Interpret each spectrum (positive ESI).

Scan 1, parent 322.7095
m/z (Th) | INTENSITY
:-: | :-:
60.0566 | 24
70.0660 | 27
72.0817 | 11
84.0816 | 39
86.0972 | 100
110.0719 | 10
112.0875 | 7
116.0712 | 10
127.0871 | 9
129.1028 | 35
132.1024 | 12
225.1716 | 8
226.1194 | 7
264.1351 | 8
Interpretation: Fragments with one fitting formula: 116.0712 C5H10NO2+, 112.0875 C5H10N3+, 86.0972 C5H12N+, 84.0816 C5H10N+, 72.0817 C4H10N+, 70.0660 C4H8N+. Often a marker: 86.0972 (leucine or isoleucine immonium), 84.0816 (lysine or pipecolate immonium), 70.0660 (proline immonium); isomers are possible. It comes off at 417 s.

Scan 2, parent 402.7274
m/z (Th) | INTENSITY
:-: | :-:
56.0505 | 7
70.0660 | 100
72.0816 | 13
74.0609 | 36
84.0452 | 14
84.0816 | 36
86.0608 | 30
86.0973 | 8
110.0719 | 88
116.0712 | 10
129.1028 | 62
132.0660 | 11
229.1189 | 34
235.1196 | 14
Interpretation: Fragments with one fitting formula: 132.0660 C5H10NO3+, 116.0712 C5H10NO2+, 86.0973 C5H12N+, 86.0608 C4H8NO+, 84.0816 C5H10N+, 84.0452 C4H6NO+, 74.0609 C3H8NO+, 72.0816 C4H10N+, 70.0660 C4H8N+, 56.0505 C3H6N+. Often a marker: 84.0816 (lysine or pipecolate immonium), 70.0660 (proline immonium); isomers are possible. It comes off at 390 s.

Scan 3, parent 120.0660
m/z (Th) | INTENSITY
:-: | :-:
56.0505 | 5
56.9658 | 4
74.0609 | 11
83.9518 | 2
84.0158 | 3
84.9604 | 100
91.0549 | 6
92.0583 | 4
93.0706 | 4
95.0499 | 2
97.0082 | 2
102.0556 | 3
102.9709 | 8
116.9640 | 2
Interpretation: The ion is C4H10NO3+. Some main peaks are unassigned, so the spectrum may be mixed. It comes off at 271 s.

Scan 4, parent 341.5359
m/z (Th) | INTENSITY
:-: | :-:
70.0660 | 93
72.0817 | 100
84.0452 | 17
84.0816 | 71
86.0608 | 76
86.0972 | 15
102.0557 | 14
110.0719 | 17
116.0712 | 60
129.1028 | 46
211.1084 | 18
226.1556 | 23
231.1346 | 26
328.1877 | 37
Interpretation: Fragments with one fitting formula: 116.0712 C5H10NO2+, 102.0557 C4H8NO2+, 86.0972 C5H12N+, 86.0608 C4H8NO+, 84.0816 C5H10N+, 84.0452 C4H6NO+, 72.0817 C4H10N+, 70.0660 C4H8N+. Often a marker: 84.0816 (lysine or pipecolate immonium), 84.0452 (glutamate or glutamine fragment), 70.0660 (proline immonium); isomers are possible. It comes off at 410 s.

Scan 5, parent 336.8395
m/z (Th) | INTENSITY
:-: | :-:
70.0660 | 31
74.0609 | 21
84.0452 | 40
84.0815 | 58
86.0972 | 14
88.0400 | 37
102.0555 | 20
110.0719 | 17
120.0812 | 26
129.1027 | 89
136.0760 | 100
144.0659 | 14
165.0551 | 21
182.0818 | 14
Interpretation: Fragments with one fitting formula: 120.0812 C8H10N+, 102.0555 C4H8NO2+, 88.0400 C3H6NO2+, 86.0972 C5H12N+, 84.0815 C5H10N+, 84.0452 C4H6NO+, 74.0609 C3H8NO+, 70.0660 C4H8N+. Often a marker: 120.0812 (phenylalanine immonium), 84.0815 (lysine or pipecolate immonium), 84.0452 (glutamate or glutamine fragment); isomers are possible. It comes off at 408 s.

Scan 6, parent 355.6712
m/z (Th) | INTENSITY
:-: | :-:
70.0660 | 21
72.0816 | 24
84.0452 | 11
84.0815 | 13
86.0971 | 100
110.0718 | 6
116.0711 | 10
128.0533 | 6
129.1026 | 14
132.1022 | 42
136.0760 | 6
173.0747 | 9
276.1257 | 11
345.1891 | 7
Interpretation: Fragments with one fitting formula: 116.0711 C5H10NO2+, 110.0718 C5H8N3+, 86.0971 C5H12N+, 84.0815 C5H10N+, 84.0452 C4H6NO+, 72.0816 C4H10N+, 70.0660 C4H8N+. Often a marker: 86.0971 (leucine or isoleucine immonium), 70.0660 (proline immonium); isomers are possible. It comes off at 428 s.

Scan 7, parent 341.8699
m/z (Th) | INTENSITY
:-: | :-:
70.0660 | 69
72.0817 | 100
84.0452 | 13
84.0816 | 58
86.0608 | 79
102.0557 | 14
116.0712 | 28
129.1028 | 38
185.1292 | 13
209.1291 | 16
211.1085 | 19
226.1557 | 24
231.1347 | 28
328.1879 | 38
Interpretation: Fragments with one fitting formula: 116.0712 C5H10NO2+, 102.0557 C4H8NO2+, 86.0608 C4H8NO+, 84.0816 C5H10N+, 84.0452 C4H6NO+, 72.0817 C4H10N+, 70.0660 C4H8N+. Often a marker: 84.0816 (lysine or pipecolate immonium), 70.0660 (proline immonium); isomers are possible. It comes off at 411 s.

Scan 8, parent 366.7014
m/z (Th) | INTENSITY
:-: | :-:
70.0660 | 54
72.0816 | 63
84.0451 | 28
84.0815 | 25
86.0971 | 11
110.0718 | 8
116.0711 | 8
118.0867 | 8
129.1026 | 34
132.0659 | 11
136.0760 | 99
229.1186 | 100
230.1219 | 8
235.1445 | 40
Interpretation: Fragments with one fitting formula: 132.0659 C5H10NO3+, 118.0867 C5H12NO2+, 116.0711 C5H10NO2+, 110.0718 C5H8N3+, 86.0971 C5H12N+, 84.0815 C5H10N+, 84.0451 C4H6NO+, 72.0816 C4H10N+, 70.0660 C4H8N+. Often a marker: 84.0815 (lysine or pipecolate immonium), 84.0451 (glutamate or glutamine fragment), 70.0660 (proline immonium); isomers are possible. It comes off at 416 s.

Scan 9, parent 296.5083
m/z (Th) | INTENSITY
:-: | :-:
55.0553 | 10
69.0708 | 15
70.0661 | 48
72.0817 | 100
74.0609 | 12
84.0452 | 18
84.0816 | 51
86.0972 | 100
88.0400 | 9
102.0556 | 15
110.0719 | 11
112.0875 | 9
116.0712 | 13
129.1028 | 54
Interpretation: Fragments with one fitting formula: 88.0400 C3H6NO2+, 86.0972 C5H12N+, 84.0816 C5H10N+, 84.0452 C4H6NO+, 74.0609 C3H8NO+, 72.0817 C4H10N+, 70.0661 C4H8N+, 69.0708 C5H9+, 55.0553 C4H7+. Often a marker: 86.0972 (leucine or isoleucine immonium), 84.0816 (lysine or pipecolate immonium), 84.0452 (glutamate or glutamine fragment); isomers are possible. It comes off at 399 s.

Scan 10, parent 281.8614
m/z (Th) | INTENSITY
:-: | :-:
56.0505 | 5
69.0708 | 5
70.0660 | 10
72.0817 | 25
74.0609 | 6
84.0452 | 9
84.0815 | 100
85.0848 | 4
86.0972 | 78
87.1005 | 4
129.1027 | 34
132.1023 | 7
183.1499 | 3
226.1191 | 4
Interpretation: Fragments with one fitting formula: 74.0609 C3H8NO+, 72.0817 C4H10N+, 70.0660 C4H8N+, 69.0708 C5H9+. It comes off at 415 s.

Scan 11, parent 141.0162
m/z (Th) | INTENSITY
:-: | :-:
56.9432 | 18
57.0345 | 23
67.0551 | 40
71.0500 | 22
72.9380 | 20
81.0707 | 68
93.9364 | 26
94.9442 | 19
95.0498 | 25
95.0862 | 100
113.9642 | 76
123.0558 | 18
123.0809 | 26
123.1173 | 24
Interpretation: The ion is C4H6NaO4+. Another ion of the same compound would help confirm this. Some main peaks are unassigned, so the spectrum may be mixed. It comes off at 225 s.

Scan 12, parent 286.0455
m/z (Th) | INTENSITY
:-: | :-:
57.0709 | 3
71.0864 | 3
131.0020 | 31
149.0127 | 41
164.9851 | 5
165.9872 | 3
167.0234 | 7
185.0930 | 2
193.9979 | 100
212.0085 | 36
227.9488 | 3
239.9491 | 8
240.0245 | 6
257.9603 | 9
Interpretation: Likely metal adduct ion. Confidence 0.62. It comes off at 34 s.

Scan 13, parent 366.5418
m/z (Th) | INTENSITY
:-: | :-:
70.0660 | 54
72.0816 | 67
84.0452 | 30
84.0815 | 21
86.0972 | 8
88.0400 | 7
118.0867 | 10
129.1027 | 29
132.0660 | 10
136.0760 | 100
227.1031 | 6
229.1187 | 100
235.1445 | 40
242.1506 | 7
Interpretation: Fragments with one fitting formula: 132.0660 C5H10NO3+, 118.0867 C5H12NO2+, 88.0400 C3H6NO2+, 86.0972 C5H12N+, 84.0815 C5H10N+, 84.0452 C4H6NO+, 72.0816 C4H10N+, 70.0660 C4H8N+. Often a marker: 84.0815 (lysine or pipecolate immonium), 84.0452 (glutamate or glutamine fragment), 70.0660 (proline immonium); isomers are possible. It comes off at 417 s.

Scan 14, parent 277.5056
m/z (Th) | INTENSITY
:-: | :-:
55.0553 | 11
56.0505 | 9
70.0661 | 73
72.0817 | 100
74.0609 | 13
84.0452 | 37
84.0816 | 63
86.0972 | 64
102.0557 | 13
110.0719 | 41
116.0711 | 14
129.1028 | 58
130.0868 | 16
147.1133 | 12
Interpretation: Fragments with one fitting formula: 74.0609 C3H8NO+, 72.0817 C4H10N+, 70.0661 C4H8N+, 56.0505 C3H6N+, 55.0553 C4H7+. Often a marker: 70.0661 (proline immonium); isomers are possible. It comes off at 406 s.

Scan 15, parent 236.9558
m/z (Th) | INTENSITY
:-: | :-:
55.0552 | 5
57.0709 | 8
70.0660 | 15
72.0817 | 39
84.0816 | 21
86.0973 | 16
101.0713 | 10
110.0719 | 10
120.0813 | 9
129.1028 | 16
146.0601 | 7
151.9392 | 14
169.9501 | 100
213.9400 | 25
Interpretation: Unassigned. It comes off at 422 s.

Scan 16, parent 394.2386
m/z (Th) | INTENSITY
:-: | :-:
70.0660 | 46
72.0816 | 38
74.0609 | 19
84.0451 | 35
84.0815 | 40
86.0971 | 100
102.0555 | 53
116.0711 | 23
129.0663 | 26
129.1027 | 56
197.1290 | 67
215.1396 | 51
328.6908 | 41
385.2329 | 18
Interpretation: Fragments with one fitting formula: 129.0663 C5H9N2O2+, 116.0711 C5H10NO2+, 102.0555 C4H8NO2+, 86.0971 C5H12N+, 84.0815 C5H10N+, 84.0451 C4H6NO+, 74.0609 C3H8NO+, 72.0816 C4H10N+, 70.0660 C4H8N+. Often a marker: 86.0971 (leucine or isoleucine immonium), 84.0815 (lysine or pipecolate immonium), 84.0451 (glutamate or glutamine fragment); isomers are possible. It comes off at 421 s.

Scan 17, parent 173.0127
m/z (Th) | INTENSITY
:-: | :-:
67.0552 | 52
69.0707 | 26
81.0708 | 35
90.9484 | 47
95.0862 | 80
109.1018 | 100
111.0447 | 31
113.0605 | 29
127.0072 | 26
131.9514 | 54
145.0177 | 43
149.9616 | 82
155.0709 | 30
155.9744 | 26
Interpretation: Precursor loses CO to 145.0177, CH2O2 to 127.0072. It comes off at 255 s.

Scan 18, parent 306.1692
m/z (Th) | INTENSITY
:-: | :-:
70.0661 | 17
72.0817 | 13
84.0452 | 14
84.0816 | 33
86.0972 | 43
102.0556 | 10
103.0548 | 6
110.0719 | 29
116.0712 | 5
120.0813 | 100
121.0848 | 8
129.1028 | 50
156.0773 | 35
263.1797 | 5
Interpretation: Fragments with one fitting formula: 156.0773 C6H10N3O2+, 120.0813 C8H10N+, 116.0712 C5H10NO2+, 103.0548 C8H7+, 102.0556 C4H8NO2+, 86.0972 C5H12N+, 84.0816 C5H10N+, 84.0452 C4H6NO+, 72.0817 C4H10N+, 70.0661 C4H8N+. Often a marker: 120.0813 (phenylalanine immonium), 86.0972 (leucine or isoleucine immonium), 84.0816 (lysine or pipecolate immonium); isomers are possible. It comes off at 398 s.

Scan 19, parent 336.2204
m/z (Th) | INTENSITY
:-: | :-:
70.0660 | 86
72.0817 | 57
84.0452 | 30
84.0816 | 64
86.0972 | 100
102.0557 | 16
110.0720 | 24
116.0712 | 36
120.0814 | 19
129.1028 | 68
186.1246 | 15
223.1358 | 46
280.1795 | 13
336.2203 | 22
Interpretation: Fragments with one fitting formula: 120.0814 C8H10N+, 116.0712 C5H10NO2+, 102.0557 C4H8NO2+, 86.0972 C5H12N+, 84.0816 C5H10N+, 84.0452 C4H6NO+, 72.0817 C4H10N+, 70.0660 C4H8N+. Often a marker: 120.0814 (phenylalanine immonium), 86.0972 (leucine or isoleucine immonium), 84.0816 (lysine or pipecolate immonium); isomers are possible. It comes off at 425 s.

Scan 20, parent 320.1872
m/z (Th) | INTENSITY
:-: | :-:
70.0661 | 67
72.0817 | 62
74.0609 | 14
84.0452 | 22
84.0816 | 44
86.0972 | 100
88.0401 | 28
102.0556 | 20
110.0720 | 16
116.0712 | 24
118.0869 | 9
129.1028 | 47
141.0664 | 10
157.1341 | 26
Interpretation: Tentative formulas, best first: C18H26NO4+ (score 0.46, explains 66%). Fragments with one fitting formula: 141.0664 C6H9N2O2+, 118.0869 C5H12NO2+, 116.0712 C5H10NO2+, 102.0556 C4H8NO2+, 88.0401 C3H6NO2+, 86.0972 C5H12N+, 84.0816 C5H10N+, 84.0452 C4H6NO+, 74.0609 C3H8NO+, 72.0817 C4H10N+, 70.0661 C4H8N+. Often a marker: 86.0972 (leucine or isoleucine immonium), 84.0816 (lysine or pipecolate immonium), 84.0452 (glutamate or glutamine fragment); isomers are possible. It comes off at 407 s.

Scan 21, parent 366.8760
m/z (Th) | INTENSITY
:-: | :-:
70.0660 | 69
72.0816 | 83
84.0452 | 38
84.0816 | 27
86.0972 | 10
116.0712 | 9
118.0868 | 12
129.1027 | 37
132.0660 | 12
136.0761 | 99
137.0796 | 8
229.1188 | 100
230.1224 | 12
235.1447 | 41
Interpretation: Fragments with one fitting formula: 132.0660 C5H10NO3+, 118.0868 C5H12NO2+, 116.0712 C5H10NO2+, 86.0972 C5H12N+, 84.0816 C5H10N+, 84.0452 C4H6NO+, 72.0816 C4H10N+, 70.0660 C4H8N+. Often a marker: 84.0816 (lysine or pipecolate immonium), 84.0452 (glutamate or glutamine fragment), 70.0660 (proline immonium); isomers are possible. It comes off at 417 s.

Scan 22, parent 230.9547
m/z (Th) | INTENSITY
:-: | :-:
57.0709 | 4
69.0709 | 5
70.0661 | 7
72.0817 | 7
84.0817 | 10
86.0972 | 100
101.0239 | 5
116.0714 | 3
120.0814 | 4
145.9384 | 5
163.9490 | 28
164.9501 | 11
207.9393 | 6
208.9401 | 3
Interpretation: No annotation. It comes off at 423 s.

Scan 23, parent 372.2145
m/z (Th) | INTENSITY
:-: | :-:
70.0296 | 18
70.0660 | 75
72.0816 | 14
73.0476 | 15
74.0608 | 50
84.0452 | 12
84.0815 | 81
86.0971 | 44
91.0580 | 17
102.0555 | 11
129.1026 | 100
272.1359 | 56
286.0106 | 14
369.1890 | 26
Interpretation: Fragments with one fitting formula: 102.0555 C4H8NO2+, 86.0971 C5H12N+, 84.0815 C5H10N+, 84.0452 C4H6NO+, 74.0608 C3H8NO+, 72.0816 C4H10N+, 70.0660 C4H8N+, 70.0296 C3H4NO+. Often a marker: 86.0971 (leucine or isoleucine immonium), 84.0815 (lysine or pipecolate immonium), 70.0660 (proline immonium); isomers are possible. It comes off at 392 s.

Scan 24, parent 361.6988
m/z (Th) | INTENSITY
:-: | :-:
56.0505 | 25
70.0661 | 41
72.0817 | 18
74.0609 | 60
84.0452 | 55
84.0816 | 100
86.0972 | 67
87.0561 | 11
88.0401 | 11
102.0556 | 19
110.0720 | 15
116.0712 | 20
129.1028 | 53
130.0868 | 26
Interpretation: Fragments with one fitting formula: 116.0712 C5H10NO2+, 102.0556 C4H8NO2+, 88.0401 C3H6NO2+, 87.0561 C3H7N2O+, 86.0972 C5H12N+, 84.0816 C5H10N+, 84.0452 C4H6NO+, 74.0609 C3H8NO+, 72.0817 C4H10N+, 70.0661 C4H8N+, 56.0505 C3H6N+. Often a marker: 86.0972 (leucine or isoleucine immonium), 84.0816 (lysine or pipecolate immonium), 84.0452 (glutamate or glutamine fragment); isomers are possible. It comes off at 409 s.

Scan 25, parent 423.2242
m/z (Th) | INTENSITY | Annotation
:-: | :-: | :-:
70.0660 | 75 | C4H8N+
84.0452 | 18 | C4H6NO+
84.0816 | 26 | C5H10N+
87.0561 | 17 | C3H7N2O+
110.0719 | 37 | C5H8N3+
116.0712 | 100 | C5H10NO2+
129.1028 | 17 | C6H13N2O+
227.1029 | 13 | C10H15N2O4+
235.0832 | 28 | C10H11N4O3+
252.1098 | 21 | 
308.6700 | 12 | 
334.6679 | 17 | 
343.1806 | 12 | 
348.6651 | 13 | 
Interpretation: Tentative composition C20H31N4O6+. Confidence 0.59. It comes off at 391 s.

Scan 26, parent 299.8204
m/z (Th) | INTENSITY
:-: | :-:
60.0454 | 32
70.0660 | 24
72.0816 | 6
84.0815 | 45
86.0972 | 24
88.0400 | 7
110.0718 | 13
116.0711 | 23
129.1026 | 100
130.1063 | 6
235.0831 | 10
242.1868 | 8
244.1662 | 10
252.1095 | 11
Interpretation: Fragments with one fitting formula: 88.0400 C3H6NO2+, 86.0972 C5H12N+, 84.0815 C5H10N+, 72.0816 C4H10N+, 70.0660 C4H8N+, 60.0454 C2H6NO+. Often a marker: 84.0815 (lysine or pipecolate immonium), 70.0660 (proline immonium); isomers are possible. It comes off at 397 s.

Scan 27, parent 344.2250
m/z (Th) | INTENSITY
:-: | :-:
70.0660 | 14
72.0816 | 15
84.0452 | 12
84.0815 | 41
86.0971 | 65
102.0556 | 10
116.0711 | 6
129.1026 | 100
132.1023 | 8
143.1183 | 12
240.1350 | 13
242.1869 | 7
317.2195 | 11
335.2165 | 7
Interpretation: Fragments with one fitting formula: 116.0711 C5H10NO2+, 102.0556 C4H8NO2+, 86.0971 C5H12N+, 84.0815 C5H10N+, 84.0452 C4H6NO+, 72.0816 C4H10N+, 70.0660 C4H8N+. Often a marker: 86.0971 (leucine or isoleucine immonium), 84.0815 (lysine or pipecolate immonium); isomers are possible. It comes off at 428 s.

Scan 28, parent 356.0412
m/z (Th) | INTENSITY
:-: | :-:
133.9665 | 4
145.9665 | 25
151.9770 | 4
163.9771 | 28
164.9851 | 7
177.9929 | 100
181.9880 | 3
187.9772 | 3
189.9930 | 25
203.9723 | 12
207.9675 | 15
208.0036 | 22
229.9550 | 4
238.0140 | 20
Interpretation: Likely inorganic or metal-containing ion. Confidence 0.80. It comes off at 225 s.

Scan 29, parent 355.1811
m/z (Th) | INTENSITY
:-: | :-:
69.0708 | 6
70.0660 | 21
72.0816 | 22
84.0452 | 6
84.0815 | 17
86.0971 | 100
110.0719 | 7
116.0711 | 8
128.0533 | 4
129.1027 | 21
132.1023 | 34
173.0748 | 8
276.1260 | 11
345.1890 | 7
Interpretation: Tentative formulas, best first: C16H27N4O3S+ (score 0.09, explains 93%). Fragments with one fitting formula: 116.0711 C5H10NO2+, 110.0719 C5H8N3+, 86.0971 C5H12N+, 84.0815 C5H10N+, 84.0452 C4H6NO+, 72.0816 C4H10N+, 70.0660 C4H8N+, 69.0708 C5H9+. Often a marker: 86.0971 (leucine or isoleucine immonium), 84.0815 (lysine or pipecolate immonium), 70.0660 (proline immonium); isomers are possible. It comes off at 427 s.

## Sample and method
Source: Mus musculus
Mass spectrometer: Q-Exactive
Study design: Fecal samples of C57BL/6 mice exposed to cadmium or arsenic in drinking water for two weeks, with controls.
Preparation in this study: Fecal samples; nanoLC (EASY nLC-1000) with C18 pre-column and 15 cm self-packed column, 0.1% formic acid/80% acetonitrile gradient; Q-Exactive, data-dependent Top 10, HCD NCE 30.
This injection: material: feces; strain: C57BL/6; medium: drinking water; time: 2 weeks exposure; method: nanoLC Q-Exactive positive DDA
Project: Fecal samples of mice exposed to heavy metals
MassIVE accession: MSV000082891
